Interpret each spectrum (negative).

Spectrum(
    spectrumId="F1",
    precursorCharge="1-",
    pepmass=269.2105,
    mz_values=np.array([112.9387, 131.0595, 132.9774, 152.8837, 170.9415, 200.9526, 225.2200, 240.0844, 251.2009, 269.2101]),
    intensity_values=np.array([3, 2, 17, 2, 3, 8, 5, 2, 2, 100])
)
Best ion formula, uncertain: C16H29O3-. A better scan would help confirm this. RT = 12.1 min Collision energy 25.

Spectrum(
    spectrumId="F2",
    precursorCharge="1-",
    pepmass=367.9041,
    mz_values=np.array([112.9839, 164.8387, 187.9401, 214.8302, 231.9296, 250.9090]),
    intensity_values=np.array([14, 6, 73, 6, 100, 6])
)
Likely inorganic or metal-containing ion. RT = 12.1 min Collision energy 25.

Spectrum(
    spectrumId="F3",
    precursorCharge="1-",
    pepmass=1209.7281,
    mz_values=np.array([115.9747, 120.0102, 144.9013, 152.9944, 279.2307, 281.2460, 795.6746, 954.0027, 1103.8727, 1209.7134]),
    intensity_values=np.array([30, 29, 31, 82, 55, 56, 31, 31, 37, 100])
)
Best ion formula, uncertain: C65H111O16P2-. RT = 12.1 min Collision energy 25.
Assigned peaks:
115.9747: C3O5-•
152.9944: C3H6O5P-
279.2307: C18H31O2-
281.2460: C18H33O2-
795.6746: C52H92O3P-
1209.7134: C65H111O16P2- (precursor)
Chance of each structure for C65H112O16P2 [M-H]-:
11% CCC=CCC=CCC=CCC=CCC=CCCCC(=O)OCC(O)COP(=O)(O)OCC(O)COP(=O)(O)OCC(COC(=O)CCCCCCCC=CCC=CCCCCC)OC(=O)CCCCCCCC=CCCCCCCCC
4% CCC=CCC=CCC=CCC=CCC=CCCCC(=O)OC(COC(=O)CCCCCCCCCC=CCCCCCC)COP(=O)(O)OCC(O)COP(=O)(O)OCC(O)COC(=O)CCCCCCCC=CCC=CCCCCC
4% CCC=CCC=CCC=CCC=CCC=CCC=CCCC(=O)OCC(O)COP(=O)(O)OCC(O)COP(=O)(O)OCC(COC(=O)CCCCCCCC=CCCCCCCCC)OC(=O)CCCCCCCC=CCCCCCC
4% CCC=CCC=CCC=CCC=CCC=CCCCC(=O)OC(COC(=O)CCCCCCCC=CCCCCCCCC)COP(=O)(O)OCC(O)COP(=O)(O)OCC(O)COC(=O)CCCCCCCC=CCC=CCCCCC
3% CCC=CCC=CCC=CCC=CCC=CCC=CCCCCC(=O)OCC(O)COP(=O)(O)OCC(O)COP(=O)(O)OCC(COC(=O)CCCCCCCC=CCC=CCCCCC)OC(=O)CCCCCCCCCCCCC
74% something else

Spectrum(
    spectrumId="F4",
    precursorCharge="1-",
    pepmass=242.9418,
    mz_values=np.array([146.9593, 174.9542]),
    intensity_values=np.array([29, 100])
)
Likely inorganic or metal-containing ion. A better scan would help confirm this. RT = 12.1 min Collision energy 25.

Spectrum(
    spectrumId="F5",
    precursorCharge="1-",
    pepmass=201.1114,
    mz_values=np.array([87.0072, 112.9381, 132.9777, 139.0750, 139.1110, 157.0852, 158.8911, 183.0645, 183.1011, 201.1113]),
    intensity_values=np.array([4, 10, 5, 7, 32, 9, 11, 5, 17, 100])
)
Best ion formula, uncertain: C10H17O4-. RT = 12.1 min Collision energy 25.
Assigned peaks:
87.0072: C3H3O3-
139.0750: C8H11O2- (loss of C2H6O2)
139.1110: C9H15O- (loss of CH2O3)
157.0852: C8H13O3- (loss of C2H4O)
183.1011: C10H15O3- (loss of H2O)
201.1113: C10H17O4- (precursor)

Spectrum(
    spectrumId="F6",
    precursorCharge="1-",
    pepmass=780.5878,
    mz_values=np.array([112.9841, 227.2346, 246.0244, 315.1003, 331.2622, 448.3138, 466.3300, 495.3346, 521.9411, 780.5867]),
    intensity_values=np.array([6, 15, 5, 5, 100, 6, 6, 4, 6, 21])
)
Likely formula C45H84NO7P ([M-H]-, ion C45H83NO7P-). Class: Glycerophospholipids. A better scan would help confirm this. RT = 12.1 min Collision energy 25.
Assigned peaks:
331.2622: C22H35O2-
780.5867: C45H83NO7P- (precursor)

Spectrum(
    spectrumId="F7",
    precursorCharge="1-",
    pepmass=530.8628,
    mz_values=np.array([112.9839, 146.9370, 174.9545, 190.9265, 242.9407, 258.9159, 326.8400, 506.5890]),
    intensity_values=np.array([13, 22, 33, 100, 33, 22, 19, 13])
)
Likely inorganic or metal-containing ion. RT = 12.1 min Collision energy 25.

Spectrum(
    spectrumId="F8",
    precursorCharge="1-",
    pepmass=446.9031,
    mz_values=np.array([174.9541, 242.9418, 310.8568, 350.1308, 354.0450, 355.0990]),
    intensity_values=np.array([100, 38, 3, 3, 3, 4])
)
Likely inorganic or metal-containing ion. RT = 12.1 min Collision energy 25.

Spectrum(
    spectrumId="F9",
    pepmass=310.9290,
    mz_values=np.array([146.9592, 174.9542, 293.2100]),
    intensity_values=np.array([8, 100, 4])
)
Likely inorganic or metal-containing ion. RT = 12.1 min Collision energy 25.

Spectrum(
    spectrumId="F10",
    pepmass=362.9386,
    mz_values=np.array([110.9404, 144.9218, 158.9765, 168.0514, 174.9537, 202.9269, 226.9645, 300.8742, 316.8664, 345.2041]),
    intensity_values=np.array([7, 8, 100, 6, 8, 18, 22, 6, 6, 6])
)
Likely inorganic or metal-containing ion. RT = 12.1 min Collision energy 25.

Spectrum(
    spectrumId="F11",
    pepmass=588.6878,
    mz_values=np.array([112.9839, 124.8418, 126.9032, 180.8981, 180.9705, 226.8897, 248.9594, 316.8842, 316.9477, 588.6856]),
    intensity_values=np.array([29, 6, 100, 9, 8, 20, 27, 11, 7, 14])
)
Likely inorganic or metal-containing ion. The spectrum may be mixed. RT = 12.2 min Collision energy 25.

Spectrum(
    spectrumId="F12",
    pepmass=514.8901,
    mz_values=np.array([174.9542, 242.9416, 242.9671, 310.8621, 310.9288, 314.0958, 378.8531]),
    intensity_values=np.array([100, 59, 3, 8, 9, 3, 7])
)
Likely inorganic or metal-containing ion. RT = 12.2 min Collision energy 25.

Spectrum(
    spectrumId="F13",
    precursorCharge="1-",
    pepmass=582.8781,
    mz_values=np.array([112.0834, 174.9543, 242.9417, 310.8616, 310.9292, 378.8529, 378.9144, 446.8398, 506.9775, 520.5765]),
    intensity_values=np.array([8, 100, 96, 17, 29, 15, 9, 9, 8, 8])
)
Likely inorganic or metal-containing ion. RT = 12.2 min Collision energy 25.

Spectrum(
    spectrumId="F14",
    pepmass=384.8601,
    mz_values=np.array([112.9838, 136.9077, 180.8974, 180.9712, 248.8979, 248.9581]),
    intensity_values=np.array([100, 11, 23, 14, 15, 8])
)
Likely inorganic or metal-containing ion. The spectrum may be mixed. RT = 12.2 min Collision energy 25.

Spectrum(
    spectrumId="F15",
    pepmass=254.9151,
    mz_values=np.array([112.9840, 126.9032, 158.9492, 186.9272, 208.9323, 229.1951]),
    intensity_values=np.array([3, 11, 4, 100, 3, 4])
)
Likely inorganic or metal-containing ion. The spectrum may be mixed. RT = 12.2 min Collision energy 25.

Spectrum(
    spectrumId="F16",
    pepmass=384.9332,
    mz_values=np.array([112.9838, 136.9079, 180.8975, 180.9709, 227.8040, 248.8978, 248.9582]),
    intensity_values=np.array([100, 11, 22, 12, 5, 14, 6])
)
Likely inorganic or metal-containing ion. RT = 12.2 min Collision energy 25.

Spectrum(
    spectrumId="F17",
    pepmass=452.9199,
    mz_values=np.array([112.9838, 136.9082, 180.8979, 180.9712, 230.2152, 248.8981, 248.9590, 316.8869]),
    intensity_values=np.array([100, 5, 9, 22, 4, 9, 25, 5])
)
Likely inorganic or metal-containing ion. RT = 12.2 min Collision energy 25.

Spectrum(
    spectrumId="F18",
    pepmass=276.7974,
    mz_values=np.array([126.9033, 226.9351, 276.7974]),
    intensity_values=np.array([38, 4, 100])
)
Likely inorganic or metal-containing ion. RT = 12.2 min Collision energy 25.

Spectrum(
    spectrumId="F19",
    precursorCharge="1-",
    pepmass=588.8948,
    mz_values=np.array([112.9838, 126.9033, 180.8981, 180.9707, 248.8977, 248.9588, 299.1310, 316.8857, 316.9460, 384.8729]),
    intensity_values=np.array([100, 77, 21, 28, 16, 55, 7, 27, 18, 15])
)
Likely inorganic or metal-containing ion. RT = 12.2 min Collision energy 25.

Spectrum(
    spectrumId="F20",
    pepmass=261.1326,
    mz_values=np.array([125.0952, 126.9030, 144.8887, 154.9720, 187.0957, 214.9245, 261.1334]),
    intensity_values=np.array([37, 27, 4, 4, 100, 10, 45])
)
Best ion formula, uncertain: C12H21O6-. This spectrum alone may not be enough to confirm it. RT = 12.2 min Collision energy 25.
Assigned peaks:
187.0957: C9H15O4- (loss of C3H6O2)
261.1334: C12H21O6- (precursor)

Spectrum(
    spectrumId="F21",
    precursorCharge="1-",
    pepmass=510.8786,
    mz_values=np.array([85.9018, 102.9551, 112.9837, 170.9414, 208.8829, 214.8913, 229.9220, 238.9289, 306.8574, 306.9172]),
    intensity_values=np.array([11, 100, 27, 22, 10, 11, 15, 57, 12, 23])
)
Likely inorganic or metal-containing ion. RT = 12.2 min Collision energy 25.

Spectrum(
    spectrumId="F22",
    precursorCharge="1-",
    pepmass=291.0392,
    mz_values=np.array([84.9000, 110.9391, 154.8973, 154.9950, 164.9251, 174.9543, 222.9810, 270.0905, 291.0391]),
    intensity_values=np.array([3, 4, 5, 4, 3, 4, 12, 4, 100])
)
Likely inorganic or metal-containing ion. RT = 12.2 min Collision energy 25.

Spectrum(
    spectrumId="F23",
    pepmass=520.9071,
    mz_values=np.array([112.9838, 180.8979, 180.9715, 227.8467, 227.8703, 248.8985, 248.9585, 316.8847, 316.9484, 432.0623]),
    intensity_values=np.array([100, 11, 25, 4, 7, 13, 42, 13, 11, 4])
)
Likely inorganic or metal-containing ion. RT = 12.2 min Collision energy 25.

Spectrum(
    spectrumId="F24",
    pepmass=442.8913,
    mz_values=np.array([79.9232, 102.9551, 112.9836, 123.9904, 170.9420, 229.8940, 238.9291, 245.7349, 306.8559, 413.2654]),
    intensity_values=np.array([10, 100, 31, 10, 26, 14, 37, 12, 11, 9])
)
Likely inorganic or metal-containing ion. RT = 12.2 min Collision energy 25.

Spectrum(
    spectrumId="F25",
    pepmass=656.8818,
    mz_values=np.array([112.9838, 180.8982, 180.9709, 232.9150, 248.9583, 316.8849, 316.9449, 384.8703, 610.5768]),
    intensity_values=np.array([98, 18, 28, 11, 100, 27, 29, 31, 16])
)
Likely inorganic or metal-containing ion. RT = 12.2 min Collision energy 25.

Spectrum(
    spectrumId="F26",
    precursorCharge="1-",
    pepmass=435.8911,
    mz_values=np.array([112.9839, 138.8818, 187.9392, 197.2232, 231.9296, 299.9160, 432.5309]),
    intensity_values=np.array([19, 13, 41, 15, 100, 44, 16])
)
Likely inorganic or metal-containing ion. RT = 12.2 min Collision energy 25.

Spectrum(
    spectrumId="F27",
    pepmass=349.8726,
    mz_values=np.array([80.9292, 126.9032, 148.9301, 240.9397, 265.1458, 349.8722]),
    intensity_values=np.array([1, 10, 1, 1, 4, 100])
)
Likely inorganic or metal-containing ion. RT = 12.3 min Collision energy 25.

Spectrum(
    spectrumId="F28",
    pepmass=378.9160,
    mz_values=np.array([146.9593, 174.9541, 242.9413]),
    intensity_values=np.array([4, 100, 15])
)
Likely inorganic or metal-containing ion. RT = 12.3 min Collision energy 25.

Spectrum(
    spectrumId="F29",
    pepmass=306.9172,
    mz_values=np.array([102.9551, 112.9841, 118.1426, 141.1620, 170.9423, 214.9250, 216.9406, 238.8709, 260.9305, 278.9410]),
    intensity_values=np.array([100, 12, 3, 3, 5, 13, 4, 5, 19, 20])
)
Likely inorganic or metal-containing ion. RT = 12.3 min Collision energy 25.

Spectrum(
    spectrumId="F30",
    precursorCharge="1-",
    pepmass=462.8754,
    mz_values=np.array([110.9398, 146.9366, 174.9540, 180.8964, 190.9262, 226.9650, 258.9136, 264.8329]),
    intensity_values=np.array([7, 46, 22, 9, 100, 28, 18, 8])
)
Likely inorganic or metal-containing ion. RT = 12.3 min Collision energy 25.

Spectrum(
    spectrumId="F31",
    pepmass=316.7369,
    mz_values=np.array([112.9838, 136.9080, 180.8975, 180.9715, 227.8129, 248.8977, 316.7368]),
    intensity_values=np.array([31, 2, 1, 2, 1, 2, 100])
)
Likely inorganic or metal-containing ion. RT = 12.3 min Collision energy 25.

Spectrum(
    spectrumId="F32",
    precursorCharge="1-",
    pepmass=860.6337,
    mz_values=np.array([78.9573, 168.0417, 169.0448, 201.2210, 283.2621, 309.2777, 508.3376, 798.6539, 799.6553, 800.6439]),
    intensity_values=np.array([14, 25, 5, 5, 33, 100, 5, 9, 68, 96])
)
Best ion formula, uncertain: C47H91NO10P-. RT = 12.3 min Collision energy 25.

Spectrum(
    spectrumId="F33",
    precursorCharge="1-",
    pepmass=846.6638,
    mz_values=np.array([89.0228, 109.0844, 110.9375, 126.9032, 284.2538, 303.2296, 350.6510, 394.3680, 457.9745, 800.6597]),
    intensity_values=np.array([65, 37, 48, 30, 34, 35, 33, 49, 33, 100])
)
Best ion formula, uncertain: C47H92NO11-. RT = 12.3 min Collision energy 25.

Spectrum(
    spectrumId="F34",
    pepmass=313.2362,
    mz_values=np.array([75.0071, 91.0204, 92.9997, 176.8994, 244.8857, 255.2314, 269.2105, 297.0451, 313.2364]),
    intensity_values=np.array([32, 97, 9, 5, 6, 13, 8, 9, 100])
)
Best ion formula, uncertain: C18H33O4-. A better scan would help confirm this. RT = 12.4 min Collision energy 25.

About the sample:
Species: Mus musculus
MS platform: Thermo Q Exactive Plus Orbitrap
Preparation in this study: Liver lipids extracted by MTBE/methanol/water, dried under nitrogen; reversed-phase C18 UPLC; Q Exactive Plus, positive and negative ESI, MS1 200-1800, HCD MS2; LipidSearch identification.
Genotype: LBP overexpression knock-in (LBP KI/KI)
Time: 16 weeks
Treatment: high-fat diet
Method: negative mode, reversed phase C18
Material: liver
Study: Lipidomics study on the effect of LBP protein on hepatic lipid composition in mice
